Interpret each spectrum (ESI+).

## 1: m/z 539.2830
# abundant [> 20 %]
539.283 [precursor] 377.229 [C20H34NaO5+ (loss of C6H10O5)] 177.055 [C10H9O3+] 98.060
# less abundant [5–20 %]
359.219 [C20H32NaO4+ (loss of C6H12O6)] 425.108 195.065 [C10H11O4+]
# low abundance [≤ 5 %]
522.159 346.112 207.099 [C10H16NaO3+] 310.094 145.028 [C9H5O2+]
Call: Tentative composition C26H44NaO10+. This scan alone may not settle the call. Confidence 0.81. Retention time: 330 s.

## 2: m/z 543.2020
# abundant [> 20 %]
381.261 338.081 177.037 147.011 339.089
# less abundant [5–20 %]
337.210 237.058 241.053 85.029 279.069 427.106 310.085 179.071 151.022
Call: Tentative composition C30H32NaO8+. Another ion of the same compound would help confirm this. Retention time: 344 s.

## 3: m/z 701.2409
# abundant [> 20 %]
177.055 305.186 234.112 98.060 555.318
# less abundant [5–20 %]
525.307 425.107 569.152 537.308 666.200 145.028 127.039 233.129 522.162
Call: Tentative composition C33H42NaO15+. This scan alone may not settle the call. Retention time: 290 s.

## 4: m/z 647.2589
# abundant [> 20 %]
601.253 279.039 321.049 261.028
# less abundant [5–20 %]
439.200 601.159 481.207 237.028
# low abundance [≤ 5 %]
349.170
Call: Mass differences fit CH2O2 to 601.253. Formula candidates: C35H39N2O10+ (score 0.30, explains 80%). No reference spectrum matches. Retention time: 328 s.

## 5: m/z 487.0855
# abundant [> 20 %]
487.085 [precursor]
# less abundant [5–20 %]
325.033 [C15H10NaO7+ (loss of C6H10O5)] 163.039 [C9H7O3+] 337.088 185.042 [C6H10NaO5+] 324.024 [C15H9NaO7+•] 337.052 [C13H14NaO9+ (loss of C8H6O3)] 443.543
# low abundance [≤ 5 %]
88.877 118.160 357.772 91.129 95.868
Call: Tentatively Hyperoside, O=c1c(OC2OC(CO)C(O)C(O)C2O)c(-c2ccc(O)c(O)c2)oc2cc(O)cc(O)c12 or a related isomer (C21H20O12, [M+Na]+). Confidence 0.60. Retention time: 275 s.
Possible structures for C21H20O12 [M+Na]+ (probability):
- Hyperoside, O=c1c(OC2OC(CO)C(O)C(O)C2O)c(-c2ccc(O)c(O)c2)oc2cc(O)cc(O)c12 0.18
- O=c1c(OC2OC(CO)C(O)C(O)C2O)c(-c2cc(O)cc(O)c2)oc2cc(O)cc(O)c12 0.07
- Isoquercitroside, O=c1c(OC2OC(C(O)CO)C(O)C2O)c(-c2ccc(O)c(O)c2)oc2cc(O)cc(O)c12 0.06
- Spiraeoside, O=c1c(O)c(-c2ccc(OC3OC(CO)C(O)C(O)C3O)c(O)c2)oc2cc(O)cc(O)c12 0.05
- O=c1c(OC2OC(CO)C(O)C(O)C2O)c(-c2ccc(O)cc2O)oc2cc(O)cc(O)c12 0.03
- not listed 0.61

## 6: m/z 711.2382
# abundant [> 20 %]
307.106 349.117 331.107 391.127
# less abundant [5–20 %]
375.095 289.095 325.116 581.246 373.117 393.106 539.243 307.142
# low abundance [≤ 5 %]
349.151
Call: Tentative composition C31H42NaO17+. What was isolated is the M+2 isotope of that ion. Retention time: 282 s.

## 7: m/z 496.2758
# abundant [> 20 %]
81.070 [C6H9+] 145.049 [C6H9O4+] 137.132 [C10H17+] 85.029 [C4H5O2+]
# less abundant [5–20 %]
127.039 [C6H7O3+] 163.060 [C6H11O5+] 95.086 [C7H11+] 97.029 [C5H5O2+] 338.994
# low abundance [≤ 5 %]
91.039 [C3H7O3+] 337.121
Call: Tentatively Jasminoside N, CC(C)=CCCC(C)=CCOC1OC(COC2OC(CO)C(O)C(O)C2O)C(O)C(O)C1O or a related isomer (C22H38O11, [M+NH4]+). Confidence 0.51. Retention time: 306 s.
Possible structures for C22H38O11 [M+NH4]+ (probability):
- Jasminoside N, CC(C)=CCCC(C)=CCOC1OC(COC2OC(CO)C(O)C(O)C2O)C(O)C(O)C1O 0.12
- C=CC(C)(CCC=C(C)C)OC1OC(CO)C(OC2OC(CO)C(O)C(O)C2O)C(O)C1O 0.09
- CC(C)=CCCC(C)=CCOC1OC(CO)C(OC2OC(CO)C(O)C(O)C2O)C(O)C1O 0.06
- C=CC(C)(CCC=C(C)C)OC1OC(COC2OC(CO)C(O)C(O)C2O)C(O)C(O)C1O (in silico) 0.03
- not listed 0.70

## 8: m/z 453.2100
# abundant [> 20 %]
291.156 [C15H24NaO4+ (loss of C6H10O5)] 453.209 [precursor]
# less abundant [5–20 %]
203.104 [C11H16NaO2+] 273.146 [C15H22NaO3+ (loss of C6H12O6)] 163.072 [C8H12NaO2+]
# low abundance [≤ 5 %]
315.120
Call: Tentative composition C21H34NaO9+. Confidence 0.64. Retention time: 307 s.

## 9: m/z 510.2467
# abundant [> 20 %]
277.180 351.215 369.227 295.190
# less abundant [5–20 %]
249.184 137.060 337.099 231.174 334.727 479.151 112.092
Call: Mass differences fit C2H8NO4P to 369.227. Formula candidates: C27H37NNaO7+ (score 0.47, explains 78%); C22H41NO10P+ (score 0.45, explains 84%). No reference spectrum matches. Retention time: 328 s.

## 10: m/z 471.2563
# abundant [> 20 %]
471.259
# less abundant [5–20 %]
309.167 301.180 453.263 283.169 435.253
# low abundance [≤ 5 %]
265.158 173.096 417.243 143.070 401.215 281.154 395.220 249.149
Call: Low-mass fragments fit 143.070 C7H11O3+. No confident formula. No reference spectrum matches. Retention time: 277 s.

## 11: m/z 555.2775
# abundant [> 20 %]
333.079 [C11H18NaO10+] 393.224 [C20H34NaO6+ (loss of C6H10O5)] 335.093 393.081 163.039 [C9H7O3+] 379.062 199.036
# less abundant [5–20 %]
509.166 217.032 [C6H10NaO7+] 177.054 [C10H9O3+] 313.020 455.095 420.397 82.904
Call: Tentative composition C26H44NaO11+. Confidence 0.79. Retention time: 320 s.

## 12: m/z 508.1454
# abundant [> 20 %]
98.060 [C5H8NO+] 163.039 [C9H7O3+]
# less abundant [5–20 %]
300.253 346.258 348.017 126.058 244.906 411.093 [C18H19O11+ (loss of C5H7NO)]
# low abundance [≤ 5 %]
315.256 289.831
Call: Tentative composition C23H26NO12+. Another ion of the same compound would help confirm this. Confidence 0.60. Retention time: 305 s.

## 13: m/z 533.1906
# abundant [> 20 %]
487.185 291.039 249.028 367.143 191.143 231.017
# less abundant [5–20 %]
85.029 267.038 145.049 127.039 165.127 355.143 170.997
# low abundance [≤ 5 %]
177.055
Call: Tentative composition C25H32NaO11+. What was isolated is the M+2 isotope of that ion. Retention time: 320 s.

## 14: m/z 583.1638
# abundant [> 20 %]
361.089 [C16H18NaO8+] 583.163 [precursor] 379.099 [C16H20NaO9+]
# less abundant [5–20 %]
245.062 [C8H14NaO7+] 337.084
# low abundance [≤ 5 %]
337.047
Call: Tentatively COc1cc(C=CC(=O)OC2C(O)C(CO)OC2(CO)OC2OC(COC(C)=O)C(O)C(O)C2O)ccc1O or a related isomer (C24H32O15, [M+Na]+). Confidence 0.51. Retention time: 274 s.
Possible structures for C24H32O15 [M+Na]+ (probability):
- COc1cc(C=CC(=O)OC2C(O)C(CO)OC2(CO)OC2OC(COC(C)=O)C(O)C(O)C2O)ccc1O 0.18
- COc1cc(C=CC(=O)OCC2OC(CO)(OC3OC(COC(C)=O)C(O)C(O)C3O)C(O)C2O)ccc1O 0.09
- COc1cc(C=CC(=O)OC2C(O)C(CO)OC2(CO)OC2OC(CO)C(O)C(O)C2OC(C)=O)ccc1O (in silico) 0.06
- not listed 0.67

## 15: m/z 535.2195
# abundant [> 20 %]
120.081 [C8H10N+] 388.150 [C19H22N3O6+ (loss of C9H9NO)] 535.218 [precursor] 342.144 [C18H20N3O4+ (loss of C10H11NO3)]
# less abundant [5–20 %]
314.150 [C17H20N3O3+] 360.155 [C18H22N3O5+ (loss of C10H9NO2)] 507.222 [C27H31N4O6+ (loss of CO)]
# low abundance [≤ 5 %]
490.198 [C27H28N3O6+ (loss of CH3NO)]
Call: Tentative composition C28H31N4O7+. Confidence 0.66. Retention time: 305 s.

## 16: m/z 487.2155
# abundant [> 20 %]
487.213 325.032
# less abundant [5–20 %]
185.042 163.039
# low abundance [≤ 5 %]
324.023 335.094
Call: Tentative composition C21H36NaO11+. This scan alone may not settle the call. Retention time: 274 s.

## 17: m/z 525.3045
# abundant [> 20 %]
525.303 [precursor]
# less abundant [5–20 %]
347.255 [C20H36NaO3+ (loss of C6H10O6)] 289.053 [C9H14NaO9+] 337.048 337.012
# low abundance [≤ 5 %]
163.039 [C9H7O3+] 368.983 68.943
Call: C26H46NaO9+; most likely C26H46O9 as [M+Na]+. No structure assigned. This scan alone may not settle the call. Confidence 0.73. Retention time: 311 s.

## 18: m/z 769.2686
# abundant [> 20 %]
769.268 [precursor] 203.052 [C6H12NaO6+]
# less abundant [5–20 %]
700.529 279.949 508.367 227.940 [C3O12+•] 410.132 227.274 [C16H35+] 355.394 340.938 151.887 61.027
Call: C37H46NaO16+; most likely C37H46O16 as [M+Na]+. No structure assigned. This scan alone may not settle the call. Confidence 0.88. Retention time: 305 s.

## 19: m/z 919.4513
# abundant [> 20 %]
471.220 [C21H36NaO10+] 333.079 [C11H18NaO10+]
# less abundant [5–20 %]
335.095 [C11H20NaO10+]
Call: C42H72NaO20+; most likely C21H36O10 as [2M+Na]+. No structure assigned. Another ion of the same compound would help confirm this. Confidence 0.82. Retention time: 319 s.

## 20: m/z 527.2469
# abundant [> 20 %]
527.246 [precursor] 289.053 [C9H14NaO9+] 287.037 [C9H12NaO9+]
# less abundant [5–20 %]
483.257 [C23H40NaO9+ (loss of CO2)] 279.192 [C15H28NaO3+] 245.064 [C8H14NaO7+] 243.047 [C8H12NaO7+] 263.198 [C15H28NaO2+] 261.182 [C15H26NaO2+] 441.246 [C21H38NaO8+ (loss of C3H2O3)]
Call: C24H40NaO11+; most likely C24H40O11 as [M+Na]+. No structure assigned. Confidence 0.89. Retention time: 307 s.

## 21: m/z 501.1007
# abundant [> 20 %]
501.100 [precursor] 339.047 [C16H12NaO7+ (loss of C6H10O5)]
# less abundant [5–20 %]
185.042 [C6H10NaO5+] 338.042 [C16H11NaO7+•] 455.194
# low abundance [≤ 5 %]
337.090 [C14H18NaO8+ (loss of C8H4O4)] 337.055 308.889 437.170 149.957 432.096 240.880 371.782 271.748
Call: Tentatively Isorhamnetin-3-O-glucoside, COc1cc(-c2oc3cc(O)cc(O)c3c(=O)c2OC2OC(CO)C(O)C(O)C2O)ccc1O or a related isomer (C22H22O12, [M+Na]+). Confidence 0.62. Retention time: 290 s.
Possible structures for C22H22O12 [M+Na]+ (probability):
- Isorhamnetin-3-O-glucoside, COc1cc(-c2oc3cc(O)cc(O)c3c(=O)c2OC2OC(CO)C(O)C(O)C2O)ccc1O 0.62
- Rhamnetin 3-galactoside, COc1cc(O)c2c(=O)c(OC3OC(CO)C(O)C(O)C3O)c(-c3ccc(O)c(O)c3)oc2c1 0.20
- not listed 0.18

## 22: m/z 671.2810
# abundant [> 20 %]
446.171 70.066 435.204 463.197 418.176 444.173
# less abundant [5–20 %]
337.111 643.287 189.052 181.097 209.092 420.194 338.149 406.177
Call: Mass differences fit CO to 643.287. Low-mass fragments fit 70.066 C4H8N+. Commonly read as 70.066 (proline immonium), though other structures fit. No confident formula. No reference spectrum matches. Retention time: 311 s.

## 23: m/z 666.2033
# abundant [> 20 %]
98.060 [C5H8NO+] 177.054 [C10H9O3+]
# less abundant [5–20 %]
140.071 [C7H10NO2+] 122.060 [C7H8NO+] 145.029 [C9H5O2+] 337.091 [C16H17O8+] 337.155 109.029 [C6H5O2+] 81.034 [C5H5O+] 337.057 [C15H13O9+] 661.319 454.131 [C27H20NO6+] 127.039 [C6H7O3+] 428.392
Call: Tentative composition C30H36NO16+. Confidence 0.54. Retention time: 289 s.

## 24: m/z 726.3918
# abundant [> 20 %]
367.247 [C21H35O5+] 349.236 275.200 [C18H27O2+]
# less abundant [5–20 %]
337.215 [C23H29O2+] 293.212 [C18H29O3+] 367.290 147.117 [C11H15+]
# low abundance [≤ 5 %]
337.168 413.665 109.065 [C7H9O+] 76.040 133.853
Call: Tentative composition C33H60NO16+. Confidence 0.68. Retention time: 354 s.

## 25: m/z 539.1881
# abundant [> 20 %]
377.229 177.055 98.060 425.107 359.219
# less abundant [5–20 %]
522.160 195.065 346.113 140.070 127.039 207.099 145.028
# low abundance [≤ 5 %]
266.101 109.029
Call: Low-mass fragments fit 127.039 C6H7O3+, 98.060 C5H8NO+. Formula candidates: C25H35N2O7S2+ (score 0.22, explains 96%). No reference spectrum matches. Retention time: 330 s.

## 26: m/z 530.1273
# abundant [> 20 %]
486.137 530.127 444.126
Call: Mass differences fit CO2 to 486.137, C3H2O3 to 444.126. Formula candidates: C23H25NNaO12+ (score 0.54, explains 90%); C29H24NO7S+ (score 0.12, explains 85%). The first would be C23H25NO12 as [M+Na]+. If C23H25NNaO12+: main product ions: 486.137 C22H25NNaO10+, 444.126 C20H23NNaO9+. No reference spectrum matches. Retention time: 303 s.

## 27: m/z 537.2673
# abundant [> 20 %]
375.214 [C20H32NaO5+ (loss of C6H10O5)] 537.268 [precursor] 460.315
# less abundant [5–20 %]
442.303 357.202 [C20H30NaO4+ (loss of C6H12O6)]
# low abundance [≤ 5 %]
424.294 143.106 [C8H15O2+]
Call: Tentative composition C26H42NaO10+. Confidence 0.79. Retention time: 295 s.

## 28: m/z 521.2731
# abundant [> 20 %]
359.219 [C20H32NaO4+ (loss of C6H10O5)] 521.271 [precursor] 341.208 [C20H30NaO3+ (loss of C6H12O6)]
# low abundance [≤ 5 %]
337.211
Call: Tentative composition C26H42NaO9+. Confidence 0.53. Retention time: 353 s.

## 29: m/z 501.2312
# abundant [> 20 %]
363.090 [C12H20NaO11+ (loss of C10H18)] 501.229 [precursor] 365.105 [C12H22NaO11+ (loss of C10H16)]
Call: Tentative composition C22H38NaO11+. Confidence 0.83. Retention time: 306 s.

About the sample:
Source: Siderasis fuscata
Instrument: Orbitrap Fusion
Study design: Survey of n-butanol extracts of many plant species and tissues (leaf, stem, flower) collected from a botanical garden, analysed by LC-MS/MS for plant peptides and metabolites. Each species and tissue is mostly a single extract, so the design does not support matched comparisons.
Setting: botanical garden, adult live plants
Material: leaf
Data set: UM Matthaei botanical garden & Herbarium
Keywords: Plant peptides
Accession: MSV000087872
